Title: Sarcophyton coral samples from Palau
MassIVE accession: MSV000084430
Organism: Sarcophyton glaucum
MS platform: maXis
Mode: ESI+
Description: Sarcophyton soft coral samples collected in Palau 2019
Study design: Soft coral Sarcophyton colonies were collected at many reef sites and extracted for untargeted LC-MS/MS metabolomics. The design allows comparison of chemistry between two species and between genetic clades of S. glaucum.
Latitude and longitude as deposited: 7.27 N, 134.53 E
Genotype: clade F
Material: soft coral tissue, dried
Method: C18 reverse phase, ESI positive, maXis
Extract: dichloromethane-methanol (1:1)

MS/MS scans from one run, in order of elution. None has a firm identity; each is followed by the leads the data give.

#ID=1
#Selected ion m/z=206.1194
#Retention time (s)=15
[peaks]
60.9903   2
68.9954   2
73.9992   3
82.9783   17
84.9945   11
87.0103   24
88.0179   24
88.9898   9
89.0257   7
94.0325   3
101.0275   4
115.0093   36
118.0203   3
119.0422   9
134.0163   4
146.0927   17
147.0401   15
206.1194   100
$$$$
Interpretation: Unassigned.

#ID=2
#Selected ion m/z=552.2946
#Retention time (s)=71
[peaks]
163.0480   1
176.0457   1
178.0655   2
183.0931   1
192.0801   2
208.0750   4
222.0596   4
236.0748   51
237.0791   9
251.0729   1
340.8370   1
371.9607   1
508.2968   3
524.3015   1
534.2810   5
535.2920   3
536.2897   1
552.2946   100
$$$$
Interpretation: Candidate ion formulas, none certain: C25H47NO10P+ (71% of fragment height). Top candidate: [M+H]+ of C25H46NO10P. Assuming C25H47NO10P+: peaks explained: 534.2810 C25H45NO9P+, 208.0750 C14H10NO+.

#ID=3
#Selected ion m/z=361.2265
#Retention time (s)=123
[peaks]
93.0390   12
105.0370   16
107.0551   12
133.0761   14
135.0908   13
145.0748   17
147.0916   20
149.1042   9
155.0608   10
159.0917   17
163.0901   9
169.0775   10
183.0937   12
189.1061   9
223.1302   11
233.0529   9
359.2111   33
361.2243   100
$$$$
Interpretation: Low-mass fragments fit 159.0917 C10H11N2+, 155.0608 C10H7N2+, 147.0916 C9H11N2+, 133.0761 C8H9N2+.

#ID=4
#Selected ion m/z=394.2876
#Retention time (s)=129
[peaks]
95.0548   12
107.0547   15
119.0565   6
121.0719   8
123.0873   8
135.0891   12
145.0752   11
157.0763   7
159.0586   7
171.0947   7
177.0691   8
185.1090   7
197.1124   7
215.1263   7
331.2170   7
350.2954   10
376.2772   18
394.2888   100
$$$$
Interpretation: Precursor loses H2O to 376.2772. Low-mass fragments fit 157.0763 C10H9N2+.

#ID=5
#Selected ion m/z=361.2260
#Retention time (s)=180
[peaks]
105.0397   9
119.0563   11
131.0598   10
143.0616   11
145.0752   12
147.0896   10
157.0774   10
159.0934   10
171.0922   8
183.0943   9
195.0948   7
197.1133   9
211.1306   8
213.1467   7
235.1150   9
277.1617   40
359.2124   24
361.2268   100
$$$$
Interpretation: Low-mass fragments fit 171.0922 C11H11N2+, 131.0598 C8H7N2+.

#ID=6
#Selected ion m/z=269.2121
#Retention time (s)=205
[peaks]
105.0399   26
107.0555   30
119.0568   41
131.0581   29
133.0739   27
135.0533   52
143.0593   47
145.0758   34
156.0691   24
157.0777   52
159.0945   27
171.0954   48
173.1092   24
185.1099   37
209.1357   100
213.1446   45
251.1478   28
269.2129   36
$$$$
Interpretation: No annotation.

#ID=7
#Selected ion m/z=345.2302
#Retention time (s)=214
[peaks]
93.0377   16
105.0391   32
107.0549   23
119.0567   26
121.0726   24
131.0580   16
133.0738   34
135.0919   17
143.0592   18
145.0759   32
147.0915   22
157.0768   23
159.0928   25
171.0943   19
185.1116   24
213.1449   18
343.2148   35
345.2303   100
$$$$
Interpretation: Low-mass fragments fit 147.0915 C9H11N2+, 145.0759 C9H9N2+, 135.0919 C8H11N2+.

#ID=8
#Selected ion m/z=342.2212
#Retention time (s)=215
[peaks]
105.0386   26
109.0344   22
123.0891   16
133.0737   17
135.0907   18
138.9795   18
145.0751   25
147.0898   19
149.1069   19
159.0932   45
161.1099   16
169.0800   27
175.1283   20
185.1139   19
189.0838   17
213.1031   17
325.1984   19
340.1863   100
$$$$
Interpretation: Low-mass fragments fit 149.1069 C9H13N2+.

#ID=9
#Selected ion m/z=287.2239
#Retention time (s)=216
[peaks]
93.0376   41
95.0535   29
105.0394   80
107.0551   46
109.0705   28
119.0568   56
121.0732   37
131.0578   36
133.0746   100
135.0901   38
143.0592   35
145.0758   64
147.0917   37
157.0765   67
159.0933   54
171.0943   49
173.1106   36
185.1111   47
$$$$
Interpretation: Low-mass fragments fit 157.0765 C10H9N2+, 147.0917 C9H11N2+, 145.0758 C9H9N2+.

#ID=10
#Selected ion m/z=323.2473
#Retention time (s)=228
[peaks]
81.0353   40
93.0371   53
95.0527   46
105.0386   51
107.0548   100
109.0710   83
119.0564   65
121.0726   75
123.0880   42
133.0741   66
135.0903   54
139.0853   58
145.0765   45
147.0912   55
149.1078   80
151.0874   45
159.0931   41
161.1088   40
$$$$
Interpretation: Low-mass fragments fit 149.1078 C9H13N2+, 147.0912 C9H11N2+, 145.0765 C9H9N2+.

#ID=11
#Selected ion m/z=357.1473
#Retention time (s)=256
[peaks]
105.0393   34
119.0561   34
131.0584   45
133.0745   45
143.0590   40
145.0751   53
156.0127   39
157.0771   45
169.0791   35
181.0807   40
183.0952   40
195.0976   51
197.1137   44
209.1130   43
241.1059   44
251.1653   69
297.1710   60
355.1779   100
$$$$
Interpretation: Unknown.

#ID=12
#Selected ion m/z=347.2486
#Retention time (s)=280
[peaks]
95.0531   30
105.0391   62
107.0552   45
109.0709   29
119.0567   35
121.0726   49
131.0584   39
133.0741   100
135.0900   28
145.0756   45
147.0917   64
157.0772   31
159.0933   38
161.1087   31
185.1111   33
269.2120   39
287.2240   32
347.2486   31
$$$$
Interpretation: Low-mass fragments fit 147.0917 C9H11N2+, 145.0756 C9H9N2+.

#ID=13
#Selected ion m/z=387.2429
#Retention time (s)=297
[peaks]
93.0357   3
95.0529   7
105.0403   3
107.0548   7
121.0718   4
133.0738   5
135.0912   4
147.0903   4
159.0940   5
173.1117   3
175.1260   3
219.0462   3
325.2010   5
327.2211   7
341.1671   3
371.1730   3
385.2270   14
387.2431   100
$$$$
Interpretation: Precursor loses C2H4O2 to 327.2211. Low-mass fragments fit 135.0912 C8H11N2+.

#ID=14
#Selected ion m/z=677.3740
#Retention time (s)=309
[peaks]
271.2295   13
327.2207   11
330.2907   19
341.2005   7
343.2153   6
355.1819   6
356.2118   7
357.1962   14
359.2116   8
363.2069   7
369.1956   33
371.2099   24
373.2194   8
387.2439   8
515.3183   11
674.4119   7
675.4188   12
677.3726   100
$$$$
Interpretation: Precursor loses C6H10O5 to 515.3183.

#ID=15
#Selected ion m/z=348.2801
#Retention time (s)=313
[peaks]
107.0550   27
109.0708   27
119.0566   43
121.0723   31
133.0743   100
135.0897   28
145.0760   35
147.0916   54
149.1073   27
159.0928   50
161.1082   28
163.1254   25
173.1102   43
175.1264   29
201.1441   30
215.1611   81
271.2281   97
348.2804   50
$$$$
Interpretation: Low-mass fragments fit 147.0916 C9H11N2+, 145.0760 C9H9N2+.
